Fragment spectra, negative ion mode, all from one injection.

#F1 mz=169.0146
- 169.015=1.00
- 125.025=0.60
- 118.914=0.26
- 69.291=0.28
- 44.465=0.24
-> Ion formula C7H5O5-; adduct and structure open. A better scan would help confirm this. tR 3.2 min. Energy setting: 30.

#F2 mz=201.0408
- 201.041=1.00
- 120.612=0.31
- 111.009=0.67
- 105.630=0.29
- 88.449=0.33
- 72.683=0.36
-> Ion formula C8H9O6-; adduct and structure open. A better scan would help confirm this. tR 3.2 min. Energy setting: 30.

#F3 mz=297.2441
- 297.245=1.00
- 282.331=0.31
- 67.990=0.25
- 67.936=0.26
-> Best ion formula, uncertain: C18H33O3-. tR 3.3 min. Energy setting: 30.

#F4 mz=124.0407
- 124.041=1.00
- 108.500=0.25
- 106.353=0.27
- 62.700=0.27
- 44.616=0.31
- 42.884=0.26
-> Ion formula C6H6NO2-; adduct and structure open. A better scan would help confirm this. Some main peaks are unassigned, so the spectrum may be mixed. tR 3.3 min. Energy setting: 30.

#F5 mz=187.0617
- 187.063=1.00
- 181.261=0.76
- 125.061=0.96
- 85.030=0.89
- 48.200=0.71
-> Likely formula C8H12O5 ([M-H]-, ion C8H11O5-). A better scan would help confirm this. tR 3.2 min. Energy setting: 30.
Structure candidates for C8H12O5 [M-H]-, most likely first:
- 2-[(2S,5R)-5-(carboxymethyl)oxolan-2-yl]acetic acid, O=C(O)CC1CCC(CC(=O)O)O1 0.07
- diethyl oxalacetate, CCOC(=O)CC(=O)C(=O)OCC 0.04
- none of these 0.89
Peaks:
- 85.030 C4H5O2-
- 125.061 C7H9O2- (loss of CH2O3)
- 187.063 C8H11O5- precursor

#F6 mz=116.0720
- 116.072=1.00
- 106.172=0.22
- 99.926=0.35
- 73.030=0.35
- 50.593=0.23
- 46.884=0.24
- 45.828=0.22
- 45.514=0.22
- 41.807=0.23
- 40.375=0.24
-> Ion formula C5H10NO2-; adduct and structure open. A better scan would help confirm this. Some main peaks are unassigned, so the spectrum may be mixed. tR 3.2 min. Energy setting: 30.

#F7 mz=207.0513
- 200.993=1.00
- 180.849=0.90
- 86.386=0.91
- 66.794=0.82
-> Ion formula C7H11O7-; adduct and structure open. A better scan would help confirm this. Some main peaks are unassigned, so the spectrum may be mixed. tR 3.4 min. Energy setting: 30.

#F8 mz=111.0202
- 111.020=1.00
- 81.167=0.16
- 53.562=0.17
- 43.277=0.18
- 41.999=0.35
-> Ion formula C4H3N2O2-; adduct and structure open. A better scan would help confirm this. tR 3.4 min. Energy setting: 30.

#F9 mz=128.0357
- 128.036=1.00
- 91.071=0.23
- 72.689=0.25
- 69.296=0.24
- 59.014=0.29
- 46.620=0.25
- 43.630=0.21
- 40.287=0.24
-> Ion formula C5H6NO3-; adduct and structure open. A better scan would help confirm this. Some main peaks are unassigned, so the spectrum may be mixed. tR 3.2 min. Energy setting: 30.

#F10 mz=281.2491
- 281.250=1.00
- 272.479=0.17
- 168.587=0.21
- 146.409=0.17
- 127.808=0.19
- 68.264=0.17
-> Ion formula C18H33O2-; adduct and structure open. A better scan would help confirm this. tR 3.3 min. Energy setting: 30.

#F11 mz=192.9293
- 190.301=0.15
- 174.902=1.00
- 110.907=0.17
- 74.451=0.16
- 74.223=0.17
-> Reads as inorganic or metal-containing ion. A better scan would help confirm this. The spectrum may be mixed. tR 3.2 min. Energy setting: 30.

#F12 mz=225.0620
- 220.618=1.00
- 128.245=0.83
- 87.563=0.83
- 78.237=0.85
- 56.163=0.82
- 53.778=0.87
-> Best ion formula, uncertain: C7H13O8-. A better scan would help confirm this. Some main peaks are unassigned, so the spectrum may be mixed. tR 3.2 min. Energy setting: 30.

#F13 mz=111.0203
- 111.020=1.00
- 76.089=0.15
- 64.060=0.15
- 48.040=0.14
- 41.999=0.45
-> Likely formula C4H4N2O2 ([M-H]-, ion C4H3N2O2-). tR 3.3 min. Energy setting: 30.
Structure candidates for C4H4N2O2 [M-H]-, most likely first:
- Uracil, O=c1cc[nH]c(=O)[nH]1 0.42
- 4-methylidenepyrazolidine-3,5-dione, C=C1C(=O)NNC1=O 0.05
- none of these 0.53
Peaks:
- 41.999 CNO- (loss of C3H3NO)
- 111.020 C4H3N2O2- precursor

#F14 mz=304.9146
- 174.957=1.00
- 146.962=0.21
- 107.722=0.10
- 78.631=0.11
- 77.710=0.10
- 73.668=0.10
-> Reads as inorganic or metal-containing ion. A better scan would help confirm this. tR 3.2 min. Energy setting: 30.

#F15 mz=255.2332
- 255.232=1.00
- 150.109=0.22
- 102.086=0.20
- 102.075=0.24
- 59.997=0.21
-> Best ion formula, uncertain: C16H31O2-. The spectrum may be mixed. tR 3.3 min. Energy setting: 30.

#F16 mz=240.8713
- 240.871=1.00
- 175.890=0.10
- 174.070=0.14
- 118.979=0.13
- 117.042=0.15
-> Reads as inorganic or metal-containing ion. A better scan would help confirm this. tR 3.2 min. Energy setting: 30.

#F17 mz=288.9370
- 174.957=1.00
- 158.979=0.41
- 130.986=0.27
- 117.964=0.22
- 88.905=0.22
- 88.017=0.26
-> Reads as inorganic or metal-containing ion. A better scan would help confirm this. tR 3.2 min. Energy setting: 30.

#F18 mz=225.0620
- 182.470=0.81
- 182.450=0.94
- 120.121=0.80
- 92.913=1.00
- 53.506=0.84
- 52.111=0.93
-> Best ion formula, uncertain: C7H13O8-. A better scan would help confirm this. Some main peaks are unassigned, so the spectrum may be mixed. tR 3.3 min. Energy setting: 30.

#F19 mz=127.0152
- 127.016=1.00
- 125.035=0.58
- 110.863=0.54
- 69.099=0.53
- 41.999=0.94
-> Ion formula C4H3N2O3-; adduct and structure open. tR 3.3 min. Energy setting: 30.

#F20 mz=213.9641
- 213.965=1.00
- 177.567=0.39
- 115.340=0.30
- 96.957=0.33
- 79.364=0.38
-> Best ion formula, uncertain: C7H4NO3S2-. A better scan would help confirm this. Some main peaks are unassigned, so the spectrum may be mixed. tR 3.4 min. Energy setting: 30.

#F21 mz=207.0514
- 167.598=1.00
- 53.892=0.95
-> Ion formula C7H11O7-; adduct and structure open. A better scan would help confirm this. Some main peaks are unassigned, so the spectrum may be mixed. tR 3.2 min. Energy setting: 30.

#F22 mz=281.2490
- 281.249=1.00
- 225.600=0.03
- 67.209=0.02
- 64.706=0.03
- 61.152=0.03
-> Ion formula C18H33O2-; adduct and structure open. A better scan would help confirm this. tR 3.4 min. Energy setting: 30.

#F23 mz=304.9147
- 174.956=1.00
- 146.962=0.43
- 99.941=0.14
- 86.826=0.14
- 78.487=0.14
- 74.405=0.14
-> Reads as inorganic or metal-containing ion. A better scan would help confirm this. tR 3.3 min. Energy setting: 30.

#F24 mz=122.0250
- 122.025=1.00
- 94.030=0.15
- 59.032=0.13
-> Likely formula C6H5NO2 ([M-H]-, ion C6H4NO2-). A better scan would help confirm this. tR 3.3 min. Energy setting: 30.
Structure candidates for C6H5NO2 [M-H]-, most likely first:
- 5-iminocyclohex-3-ene-1,2-dione, N=C1C=CC(=O)C(=O)C1 0.14
- 5-hydroxypyridine-2-carbaldehyde, O=Cc1ccc(O)cn1 0.04
- none of these 0.82
Peaks:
- 94.030 C5H4NO- (loss of CO)
- 122.025 C6H4NO2- precursor

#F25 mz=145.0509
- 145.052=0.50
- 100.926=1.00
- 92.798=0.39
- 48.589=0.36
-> Ion formula C6H9O4-; adduct and structure open. A better scan would help confirm this. Some main peaks are unassigned, so the spectrum may be mixed. tR 3.3 min. Energy setting: 30.

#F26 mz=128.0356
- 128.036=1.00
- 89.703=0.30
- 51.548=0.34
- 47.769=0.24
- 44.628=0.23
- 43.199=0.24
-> Ion formula C5H6NO3-; adduct and structure open. A better scan would help confirm this. Some main peaks are unassigned, so the spectrum may be mixed. tR 3.3 min. Energy setting: 30.

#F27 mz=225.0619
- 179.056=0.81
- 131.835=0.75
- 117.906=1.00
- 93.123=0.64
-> Ion formula C7H13O8-; adduct and structure open. Some main peaks are unassigned, so the spectrum may be mixed. tR 3.4 min. Energy setting: 30.

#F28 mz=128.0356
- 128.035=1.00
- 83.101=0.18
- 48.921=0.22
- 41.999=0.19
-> Likely formula C5H7NO3 ([M-H]-, ion C5H6NO3-). tR 3.4 min. Energy setting: 30.

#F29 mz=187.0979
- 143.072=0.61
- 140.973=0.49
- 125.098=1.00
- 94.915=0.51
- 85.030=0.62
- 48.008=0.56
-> [M-H]- of C9H16O4; best candidate, uncertain: Azelaic acid, O=C(O)CCCCCCCC(=O)O. The spectrum may be mixed. tR 3.3 min. Energy setting: 30.
Structure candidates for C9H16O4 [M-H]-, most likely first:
- Azelaic acid, O=C(O)CCCCCCCC(=O)O 0.52
- none of these 0.48
Peaks:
- 85.030 C4H5O2-
- 125.098 C8H13O- (loss of CH2O3)
- 143.072 C7H11O3- (loss of C2H4O)

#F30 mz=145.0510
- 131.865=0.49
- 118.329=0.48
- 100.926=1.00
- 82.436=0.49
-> Ion formula C6H9O4-; adduct and structure open. A better scan would help confirm this. Some main peaks are unassigned, so the spectrum may be mixed. The spectrum may be mixed. tR 3.3 min. Energy setting: 30.

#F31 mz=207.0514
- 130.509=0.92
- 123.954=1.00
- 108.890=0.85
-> Ion formula C7H11O7-; adduct and structure open. A better scan would help confirm this. Some main peaks are unassigned, so the spectrum may be mixed. tR 3.3 min. Energy setting: 30.

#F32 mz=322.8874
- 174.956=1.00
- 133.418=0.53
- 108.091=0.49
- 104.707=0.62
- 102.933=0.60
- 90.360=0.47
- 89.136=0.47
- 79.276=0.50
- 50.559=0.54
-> Reads as inorganic or metal-containing ion. A better scan would help confirm this. tR 3.3 min. Energy setting: 30.

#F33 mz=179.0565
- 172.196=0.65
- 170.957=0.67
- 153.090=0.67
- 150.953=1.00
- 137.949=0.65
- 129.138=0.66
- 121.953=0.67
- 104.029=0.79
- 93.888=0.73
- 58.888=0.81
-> Best ion formula, uncertain: C6H11O6-. Some main peaks are unassigned, so the spectrum may be mixed. tR 3.3 min. Energy setting: 30.

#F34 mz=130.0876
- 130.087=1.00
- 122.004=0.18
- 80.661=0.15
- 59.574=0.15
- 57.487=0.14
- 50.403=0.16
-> Ion formula C6H12NO2-; adduct and structure open. A better scan would help confirm this. tR 3.2 min. Energy setting: 30.

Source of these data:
MS platform: Thermo Orbitrap Exploris 120
Preparation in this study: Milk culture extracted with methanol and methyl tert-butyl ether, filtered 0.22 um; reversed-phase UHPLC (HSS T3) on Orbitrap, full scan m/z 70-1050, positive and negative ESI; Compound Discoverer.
Group: psychrophile
Treatment: psychrophilic isolate inoculated, 6.5 C for 10 days
Strain: isolate D73
Method: negative ion mode
Material: sterilized milk culture
Data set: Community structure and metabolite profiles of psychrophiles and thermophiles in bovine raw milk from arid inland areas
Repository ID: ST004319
